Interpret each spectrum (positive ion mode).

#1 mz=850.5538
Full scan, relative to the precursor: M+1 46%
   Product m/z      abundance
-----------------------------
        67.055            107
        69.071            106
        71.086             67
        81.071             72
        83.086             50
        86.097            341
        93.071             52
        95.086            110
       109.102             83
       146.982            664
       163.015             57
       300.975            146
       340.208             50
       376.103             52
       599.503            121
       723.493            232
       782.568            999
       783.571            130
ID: By mass alone: 109.102 C8H13+, 95.086 C7H11+, 86.097 C5H12N+, 81.071 C6H9+, 71.086 C5H11+, 69.071 C5H9+, 67.055 C5H7+. Often a marker: 86.097 (leucine or isoleucine immonium); isomers are possible. RT 8.1 min. CE 40.

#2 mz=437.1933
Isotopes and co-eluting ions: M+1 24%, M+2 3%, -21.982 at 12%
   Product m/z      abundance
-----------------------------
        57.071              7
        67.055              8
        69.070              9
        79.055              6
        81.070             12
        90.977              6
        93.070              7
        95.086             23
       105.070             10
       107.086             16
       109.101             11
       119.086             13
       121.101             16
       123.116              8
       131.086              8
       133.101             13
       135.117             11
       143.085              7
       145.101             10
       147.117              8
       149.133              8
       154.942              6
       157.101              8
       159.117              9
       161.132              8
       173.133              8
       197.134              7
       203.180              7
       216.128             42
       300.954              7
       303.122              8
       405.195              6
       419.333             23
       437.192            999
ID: By mass alone: 173.133 C13H17+, 157.101 C12H13+, 149.133 C11H17+, 147.117 C11H15+, 145.101 C11H13+, 143.085 C11H11+, 133.101 C10H13+, 131.086 C10H11+, 121.101 C9H13+, 119.086 C9H11+, 109.101 C8H13+, 107.086 C8H11+, 105.070 C8H9+, 95.086 C7H11+, 93.070 C7H9+, 81.070 C6H9+, 79.055 C6H7+, 69.070 C5H9+, 67.055 C5H7+, 57.071 C4H9+. RT 8.2 min. CE 40.

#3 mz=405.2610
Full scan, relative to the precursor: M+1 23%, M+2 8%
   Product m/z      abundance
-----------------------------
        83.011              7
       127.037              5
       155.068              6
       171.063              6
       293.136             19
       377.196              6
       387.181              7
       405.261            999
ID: [M+Na]+ of C22H38O5; best candidate, uncertain: Triton X-45(n=4), CC(C)(C)CC(C)(C)c1ccc(OCCOCCOCCOCCO)cc1. RT 8.1 min. CE 40.
Peaks:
83.011: C2H4NaO2+
127.037: C4H8NaO3+
155.068: C6H12NaO3+
171.063: C6H12NaO4+
293.136: C14H22NaO5+
405.261: precursor
Possible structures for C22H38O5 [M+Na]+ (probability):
0.55 Triton X-45(n=4), CC(C)(C)CC(C)(C)c1ccc(OCCOCCOCCOCCO)cc1
0.45 other

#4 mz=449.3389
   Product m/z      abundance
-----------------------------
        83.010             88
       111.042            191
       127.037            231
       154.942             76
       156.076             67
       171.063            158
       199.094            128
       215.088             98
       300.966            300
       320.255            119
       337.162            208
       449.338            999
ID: Ion formula C29H46NaO2+; adduct and structure open. This ion alone may not settle the call. The spectrum may be mixed. RT 8.2 min. CE 40.

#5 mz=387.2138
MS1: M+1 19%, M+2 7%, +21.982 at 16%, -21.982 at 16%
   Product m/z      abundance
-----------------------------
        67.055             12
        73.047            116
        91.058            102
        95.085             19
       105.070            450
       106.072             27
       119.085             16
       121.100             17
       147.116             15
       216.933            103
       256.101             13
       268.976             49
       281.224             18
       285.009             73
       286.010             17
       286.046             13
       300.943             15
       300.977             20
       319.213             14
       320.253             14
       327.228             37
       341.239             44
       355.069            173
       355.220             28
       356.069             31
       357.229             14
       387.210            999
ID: Reads as metal adduct ion. RT 8.1 min. CE 40.

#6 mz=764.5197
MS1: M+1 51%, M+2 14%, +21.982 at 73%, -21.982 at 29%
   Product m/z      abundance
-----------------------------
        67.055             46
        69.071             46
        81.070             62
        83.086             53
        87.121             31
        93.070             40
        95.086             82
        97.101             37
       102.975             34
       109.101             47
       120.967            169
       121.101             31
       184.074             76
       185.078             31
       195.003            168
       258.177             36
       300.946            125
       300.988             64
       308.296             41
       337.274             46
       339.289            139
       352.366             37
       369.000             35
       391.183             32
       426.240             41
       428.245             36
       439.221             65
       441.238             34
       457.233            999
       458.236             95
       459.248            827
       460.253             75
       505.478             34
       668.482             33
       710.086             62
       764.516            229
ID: By mass alone: 95.086 C7H11+, 83.086 C6H11+, 81.070 C6H9+. RT 8.2 min. CE 40.

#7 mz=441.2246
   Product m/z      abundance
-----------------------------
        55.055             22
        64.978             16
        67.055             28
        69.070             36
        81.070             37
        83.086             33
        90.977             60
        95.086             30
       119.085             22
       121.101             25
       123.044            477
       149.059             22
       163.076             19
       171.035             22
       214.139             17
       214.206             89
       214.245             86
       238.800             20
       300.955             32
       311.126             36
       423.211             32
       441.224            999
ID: Ion formula probably C24H34NaO6+. The spectrum may be mixed. RT 8.1 min. CE 40.
Peaks:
55.055: C4H7+
67.055: C5H7+
69.070: C5H9+
81.070: C6H9+
83.086: C6H11+
95.086: C7H11+
119.085: C9H11+
121.101: C9H13+
123.044: C7H7O2+
311.126: C17H20NaO4+
441.224: precursor

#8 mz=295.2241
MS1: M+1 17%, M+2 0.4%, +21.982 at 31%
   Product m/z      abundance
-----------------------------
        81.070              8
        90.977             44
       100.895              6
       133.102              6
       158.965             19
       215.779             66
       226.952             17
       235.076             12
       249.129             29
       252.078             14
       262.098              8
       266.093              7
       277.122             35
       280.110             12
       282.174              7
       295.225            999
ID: By mass alone: 81.070 C6H9+. RT 8.1 min. CE 40.

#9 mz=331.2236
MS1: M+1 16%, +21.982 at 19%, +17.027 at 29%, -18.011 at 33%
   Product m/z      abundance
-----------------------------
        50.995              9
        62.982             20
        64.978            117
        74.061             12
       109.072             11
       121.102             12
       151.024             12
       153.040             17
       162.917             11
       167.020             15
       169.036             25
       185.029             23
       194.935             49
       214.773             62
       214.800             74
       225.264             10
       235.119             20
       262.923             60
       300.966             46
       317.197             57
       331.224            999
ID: By mass alone: 121.102 C9H13+, 74.061 C3H8NO+. RT 8.1 min. CE 40.

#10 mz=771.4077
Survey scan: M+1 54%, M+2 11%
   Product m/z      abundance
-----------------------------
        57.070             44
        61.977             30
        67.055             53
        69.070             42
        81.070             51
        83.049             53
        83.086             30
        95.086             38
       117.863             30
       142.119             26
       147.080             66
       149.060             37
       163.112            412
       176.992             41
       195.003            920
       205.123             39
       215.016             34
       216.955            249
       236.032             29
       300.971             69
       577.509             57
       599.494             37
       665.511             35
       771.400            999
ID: By mass alone: 83.049 C5H7O+, 81.070 C6H9+, 67.055 C5H7+. RT 8.1 min. CE 40.

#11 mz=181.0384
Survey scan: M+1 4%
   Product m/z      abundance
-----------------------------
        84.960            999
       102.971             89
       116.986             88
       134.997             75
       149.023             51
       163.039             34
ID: Reads as inorganic or metal-containing ion. RT 8.1 min. CE 40.

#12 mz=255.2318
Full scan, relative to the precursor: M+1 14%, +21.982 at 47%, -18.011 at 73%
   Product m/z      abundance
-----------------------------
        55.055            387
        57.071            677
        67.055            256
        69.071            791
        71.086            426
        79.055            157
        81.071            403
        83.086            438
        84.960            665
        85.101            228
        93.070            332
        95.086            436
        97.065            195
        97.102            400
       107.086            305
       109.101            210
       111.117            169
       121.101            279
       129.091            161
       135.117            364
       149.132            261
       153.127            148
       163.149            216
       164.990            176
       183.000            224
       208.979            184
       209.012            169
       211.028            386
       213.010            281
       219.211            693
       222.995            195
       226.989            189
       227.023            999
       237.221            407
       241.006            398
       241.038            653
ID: Ion formula C16H31O2+; adduct and structure open. RT 8.2 min. CE 40.
Peaks:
55.055: C4H7+
57.071: C4H9+
67.055: C5H7+
69.071: C5H9+
71.086: C5H11+
79.055: C6H7+
81.071: C6H9+
83.086: C6H11+
85.101: C6H13+
93.070: C7H9+
95.086: C7H11+
97.065: C6H9O+
97.102: C7H13+
107.086: C8H11+
109.101: C8H13+
111.117: C8H15+
121.101: C9H13+
129.091: C7H13O2+
135.117: C10H15+
153.127: C10H17O+
219.211: C16H27+
237.221: C16H29O+

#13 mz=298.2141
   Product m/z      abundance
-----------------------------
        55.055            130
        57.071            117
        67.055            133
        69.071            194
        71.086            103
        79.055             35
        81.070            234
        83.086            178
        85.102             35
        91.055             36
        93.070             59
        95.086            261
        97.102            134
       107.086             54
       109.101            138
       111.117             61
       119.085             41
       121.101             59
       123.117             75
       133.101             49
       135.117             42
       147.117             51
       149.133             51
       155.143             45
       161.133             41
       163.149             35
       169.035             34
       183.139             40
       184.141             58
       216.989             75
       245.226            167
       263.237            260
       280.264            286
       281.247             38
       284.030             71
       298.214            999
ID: C18H29NNaO+; most likely C18H29NO as [M+Na]+. No structure assigned. This ion alone may not settle the call. The spectrum may be mixed. RT 8.2 min. CE 40.
Peaks:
55.055: C4H7+
57.071: C4H9+
67.055: C5H7+
69.071: C5H9+
71.086: C5H11+
79.055: C6H7+
81.070: C6H9+
83.086: C6H11+
85.102: C6H13+
91.055: C7H7+
93.070: C7H9+
95.086: C7H11+
97.102: C7H13+
107.086: C8H11+
109.101: C8H13+
111.117: C8H15+
119.085: C9H11+
121.101: C9H13+
123.117: C9H15+
133.101: C10H13+
135.117: C10H15+
147.117: C11H15+
149.133: C11H17+
155.143: C10H19O+
161.133: C12H17+
163.149: C12H19+
245.226: C18H29+
298.214: precursor

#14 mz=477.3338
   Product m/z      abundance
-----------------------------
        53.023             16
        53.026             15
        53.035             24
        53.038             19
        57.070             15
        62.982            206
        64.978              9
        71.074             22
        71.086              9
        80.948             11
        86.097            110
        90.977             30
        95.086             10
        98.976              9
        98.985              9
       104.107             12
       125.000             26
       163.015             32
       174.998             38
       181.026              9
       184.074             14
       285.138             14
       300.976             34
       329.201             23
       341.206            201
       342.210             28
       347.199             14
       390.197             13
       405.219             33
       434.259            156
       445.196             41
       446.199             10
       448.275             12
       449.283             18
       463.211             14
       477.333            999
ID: By mass alone: 104.107 C5H14NO+, 86.097 C5H12N+, 57.070 C4H9+, 53.038 C4H5+. The spectrum may be mixed. RT 8.2 min. CE 40.

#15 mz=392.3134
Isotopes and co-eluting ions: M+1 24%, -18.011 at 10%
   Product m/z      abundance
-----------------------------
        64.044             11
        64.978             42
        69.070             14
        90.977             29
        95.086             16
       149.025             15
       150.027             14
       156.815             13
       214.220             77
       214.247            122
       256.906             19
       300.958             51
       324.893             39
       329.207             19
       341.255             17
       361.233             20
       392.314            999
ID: By mass alone: 95.086 C7H11+, 69.070 C5H9+. RT 8.1 min. CE 40.

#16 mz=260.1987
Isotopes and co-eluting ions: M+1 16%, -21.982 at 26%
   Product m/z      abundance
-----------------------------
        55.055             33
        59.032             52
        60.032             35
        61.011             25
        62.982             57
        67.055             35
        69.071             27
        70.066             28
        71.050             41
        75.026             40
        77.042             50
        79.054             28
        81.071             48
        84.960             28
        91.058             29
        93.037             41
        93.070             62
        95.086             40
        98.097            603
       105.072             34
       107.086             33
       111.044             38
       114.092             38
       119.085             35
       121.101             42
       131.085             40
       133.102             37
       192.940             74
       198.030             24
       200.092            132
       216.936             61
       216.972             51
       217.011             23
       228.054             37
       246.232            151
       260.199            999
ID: By mass alone: 121.101 C9H13+, 114.092 C6H12NO+, 107.086 C8H11+, 98.097 C6H12N+, 95.086 C7H11+, 93.070 C7H9+, 81.071 C6H9+, 71.050 C4H7O+, 67.055 C5H7+, 55.055 C4H7+. RT 8.1 min. CE 40.

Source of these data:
Source: Triticum aestivum
MS platform: Thermo Q Exactive HF-X Orbitrap
Strain: Zhoumai 22
Material: grain
Method: positive polarity, C18
Extract: 80% methanol
This injection: cultivar: ZM22; chromatography: Reversed phase; Thermo Hypersil GOLD C18 (100 x 2.1mm, 1.9um)
Project: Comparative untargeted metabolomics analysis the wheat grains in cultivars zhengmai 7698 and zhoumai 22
